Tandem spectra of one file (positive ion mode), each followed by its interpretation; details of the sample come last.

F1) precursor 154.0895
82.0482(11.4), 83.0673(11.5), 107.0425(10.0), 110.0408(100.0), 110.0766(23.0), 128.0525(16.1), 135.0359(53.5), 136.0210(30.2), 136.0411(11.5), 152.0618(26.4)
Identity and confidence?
Reads as calcium adduct ion (CaC7H16N+). Observed at 29 s.

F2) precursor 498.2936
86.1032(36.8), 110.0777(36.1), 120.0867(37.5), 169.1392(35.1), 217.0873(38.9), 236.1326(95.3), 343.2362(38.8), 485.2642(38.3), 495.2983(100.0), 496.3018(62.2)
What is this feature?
Unknown. Observed at 214 s.

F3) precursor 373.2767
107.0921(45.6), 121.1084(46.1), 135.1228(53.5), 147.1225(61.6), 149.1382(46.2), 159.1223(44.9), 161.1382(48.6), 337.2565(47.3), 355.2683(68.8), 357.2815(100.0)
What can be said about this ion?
Losses from the precursor: H2O to 355.2683, 2 H2O to 337.2565. The ion is C24H37O3+. Some main peaks are unassigned, so the spectrum may be mixed. Observed at 378 s.

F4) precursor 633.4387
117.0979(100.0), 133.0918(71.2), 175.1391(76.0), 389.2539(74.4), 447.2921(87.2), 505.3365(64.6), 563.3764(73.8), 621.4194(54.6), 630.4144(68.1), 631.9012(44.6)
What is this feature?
Unassigned. Observed at 551 s.

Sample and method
Organism: Mus musculus
MS platform: impact
Run details: treatment: Trypanosoma cruzi infection (CL+Luc); time: day 0 post-infection; infection phase: pre; material: feces; latitude and longitude as deposited: 32.84 N, 117.26 W; method: LC-MS C18 positive ESI, maXis Impact; health: Chagas disease (infected); extract: 50% methanol
